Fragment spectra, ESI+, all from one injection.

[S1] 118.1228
(42.035, 43) / (44.050, 420) <C2H6N+ (C4H10O lost)> / (45.034, 237) <C2H5O+ (C4H11N lost)> / (58.065, 826) <C3H8N+ (C3H8O lost)> / (59.073, 999) / (72.081, 330) <C4H10N+ (C2H6O lost)> / (72.935, 79) / (74.097, 150) <C4H12N+ (C2H4O lost)> / (100.112, 248) <C6H14N+ (H2O lost)> / (118.122, 145) <C6H16NO+ precursor>
Best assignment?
[M+H]+ of C6H15NO, probably N,N-Diethylethanolamine, CCN(CC)CCO. Class: Organonitrogen compounds.
Ranked candidates for C6H15NO [M+H]+: N,N-Diethylethanolamine, CCN(CC)CCO: 0.80 | none of these: 0.20

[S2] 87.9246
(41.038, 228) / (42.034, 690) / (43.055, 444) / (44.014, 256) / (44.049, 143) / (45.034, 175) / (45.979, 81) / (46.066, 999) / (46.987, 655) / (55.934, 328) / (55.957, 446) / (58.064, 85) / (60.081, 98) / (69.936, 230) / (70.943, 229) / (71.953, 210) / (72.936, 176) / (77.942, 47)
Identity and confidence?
Formula: undetermined. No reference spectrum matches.

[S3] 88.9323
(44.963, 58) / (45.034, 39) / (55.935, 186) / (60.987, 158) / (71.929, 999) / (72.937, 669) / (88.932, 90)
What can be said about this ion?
Likely inorganic or metal-containing ion.

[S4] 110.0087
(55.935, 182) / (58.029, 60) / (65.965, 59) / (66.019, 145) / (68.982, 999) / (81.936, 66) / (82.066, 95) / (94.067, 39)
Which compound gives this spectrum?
Likely inorganic or metal-containing ion.

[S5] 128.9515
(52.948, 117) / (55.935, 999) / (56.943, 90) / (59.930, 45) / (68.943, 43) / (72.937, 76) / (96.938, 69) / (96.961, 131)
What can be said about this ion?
Likely inorganic or metal-containing ion.

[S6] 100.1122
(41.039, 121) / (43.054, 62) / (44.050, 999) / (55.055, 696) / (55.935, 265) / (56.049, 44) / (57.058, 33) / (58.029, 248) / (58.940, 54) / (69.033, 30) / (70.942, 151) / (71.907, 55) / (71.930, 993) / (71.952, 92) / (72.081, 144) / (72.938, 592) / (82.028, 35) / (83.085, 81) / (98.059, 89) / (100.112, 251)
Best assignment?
Ion C6H14N+, likely [M+H]+ of C6H13N; structure open.

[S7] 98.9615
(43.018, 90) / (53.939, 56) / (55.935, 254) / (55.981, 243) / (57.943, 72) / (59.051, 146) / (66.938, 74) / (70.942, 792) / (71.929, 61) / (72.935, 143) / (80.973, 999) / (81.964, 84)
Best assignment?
Likely inorganic or metal-containing ion.

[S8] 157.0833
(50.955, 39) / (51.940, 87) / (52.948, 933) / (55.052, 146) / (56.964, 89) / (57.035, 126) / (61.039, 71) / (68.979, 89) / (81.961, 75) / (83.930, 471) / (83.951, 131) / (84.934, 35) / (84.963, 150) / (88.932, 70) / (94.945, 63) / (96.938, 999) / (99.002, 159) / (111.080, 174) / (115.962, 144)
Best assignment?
Likely inorganic or metal-containing ion.

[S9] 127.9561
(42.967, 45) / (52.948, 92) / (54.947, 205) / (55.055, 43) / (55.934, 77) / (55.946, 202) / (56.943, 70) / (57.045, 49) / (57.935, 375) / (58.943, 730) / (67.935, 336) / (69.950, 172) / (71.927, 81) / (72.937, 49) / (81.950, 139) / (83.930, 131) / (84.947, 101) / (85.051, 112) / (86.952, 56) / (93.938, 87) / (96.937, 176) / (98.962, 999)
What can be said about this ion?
Likely inorganic or metal-containing ion.

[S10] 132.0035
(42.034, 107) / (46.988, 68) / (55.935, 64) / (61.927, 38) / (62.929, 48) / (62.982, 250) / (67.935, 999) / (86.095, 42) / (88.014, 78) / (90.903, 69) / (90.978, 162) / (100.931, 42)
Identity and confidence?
Likely inorganic or metal-containing ion.

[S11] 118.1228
(44.050, 422) <C2H6N+ (C4H10O lost)> / (45.034, 228) <C2H5O+ (C4H11N lost)> / (46.065, 73) <C2H8N+ (C4H8O lost)> / (58.066, 779) <C3H8N+ (C3H8O lost)> / (59.073, 999) / (71.930, 58) / (72.081, 300) <C4H10N+ (C2H6O lost)> / (72.937, 110) / (74.097, 102) <C4H12N+ (C2H4O lost)> / (100.112, 234) <C6H14N+ (H2O lost)> / (118.122, 116) <C6H16NO+ precursor>
Which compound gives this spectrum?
[M+H]+ of C6H15NO, probably N,N-Diethylethanolamine, CCN(CC)CCO. Class: Organonitrogen compounds.
Ranked candidates for C6H15NO [M+H]+: N,N-Diethylethanolamine, CCN(CC)CCO: 0.80 | none of these: 0.20

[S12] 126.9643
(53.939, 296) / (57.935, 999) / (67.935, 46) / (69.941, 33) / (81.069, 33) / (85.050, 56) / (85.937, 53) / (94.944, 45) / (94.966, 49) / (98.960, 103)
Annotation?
Likely inorganic or metal-containing ion.

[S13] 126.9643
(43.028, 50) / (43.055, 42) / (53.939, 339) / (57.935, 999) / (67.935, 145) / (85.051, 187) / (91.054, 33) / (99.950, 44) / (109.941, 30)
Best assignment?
Likely inorganic or metal-containing ion.

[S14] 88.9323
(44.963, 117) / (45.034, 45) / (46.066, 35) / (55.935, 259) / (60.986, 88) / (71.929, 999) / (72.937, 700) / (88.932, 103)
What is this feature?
Likely inorganic or metal-containing ion.

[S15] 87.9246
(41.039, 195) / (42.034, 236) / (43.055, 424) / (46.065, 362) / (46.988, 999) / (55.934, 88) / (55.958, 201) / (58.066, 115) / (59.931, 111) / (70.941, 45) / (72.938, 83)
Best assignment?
Neutral losses: CO to 59.931. Formula: undetermined. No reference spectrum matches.

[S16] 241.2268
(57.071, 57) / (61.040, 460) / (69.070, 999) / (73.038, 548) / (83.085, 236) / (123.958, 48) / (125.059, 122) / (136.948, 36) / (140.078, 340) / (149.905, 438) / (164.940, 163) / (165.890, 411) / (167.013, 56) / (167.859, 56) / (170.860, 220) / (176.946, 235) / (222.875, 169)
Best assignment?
Best ion formula, uncertain: C14H29N2O+. Much of the strong signal is not assigned to this ion.

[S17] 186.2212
(41.040, 121) / (51.940, 23) / (57.070, 345) <C4H9+ (C8H19N lost)> / (67.055, 20) / (74.096, 237) <C4H12N+ (C8H16 lost)> / (106.955, 43) / (116.905, 23) / (128.140, 34) / (130.159, 576) <C8H20N+ (C4H8 lost)> / (138.980, 20) / (154.887, 19) / (167.903, 19) / (186.221, 999) <C12H28N+ precursor>
What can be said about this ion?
Best ion formula, uncertain: C12H28N+. This spectrum alone may not be enough to confirm it.

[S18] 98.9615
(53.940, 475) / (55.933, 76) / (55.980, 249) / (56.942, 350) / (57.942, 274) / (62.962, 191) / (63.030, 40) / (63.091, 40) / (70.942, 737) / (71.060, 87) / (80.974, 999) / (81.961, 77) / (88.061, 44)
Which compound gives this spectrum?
Likely inorganic or metal-containing ion.

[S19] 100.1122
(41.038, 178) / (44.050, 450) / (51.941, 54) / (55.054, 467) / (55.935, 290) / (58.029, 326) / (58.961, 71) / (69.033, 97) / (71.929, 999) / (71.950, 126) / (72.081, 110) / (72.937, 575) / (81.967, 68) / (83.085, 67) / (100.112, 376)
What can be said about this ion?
Ion C6H14N+, likely [M+H]+ of C6H13N; structure open. Much of the strong signal is not assigned to this ion.

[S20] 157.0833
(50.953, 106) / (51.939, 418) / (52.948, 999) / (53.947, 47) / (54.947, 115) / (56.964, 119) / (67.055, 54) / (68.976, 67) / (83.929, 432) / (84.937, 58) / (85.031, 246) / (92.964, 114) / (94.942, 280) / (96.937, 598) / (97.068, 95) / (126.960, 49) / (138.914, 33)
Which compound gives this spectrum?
Likely inorganic or metal-containing ion.

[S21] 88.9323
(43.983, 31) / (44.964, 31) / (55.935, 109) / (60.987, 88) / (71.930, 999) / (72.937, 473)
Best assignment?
Likely inorganic or metal-containing ion.

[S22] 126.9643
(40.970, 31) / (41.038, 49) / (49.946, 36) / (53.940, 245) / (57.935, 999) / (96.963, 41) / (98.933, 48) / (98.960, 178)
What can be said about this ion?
Likely inorganic or metal-containing ion.

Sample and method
Source: Homo sapiens
Instrument: 6545 Q-TOF LC/MS
Title: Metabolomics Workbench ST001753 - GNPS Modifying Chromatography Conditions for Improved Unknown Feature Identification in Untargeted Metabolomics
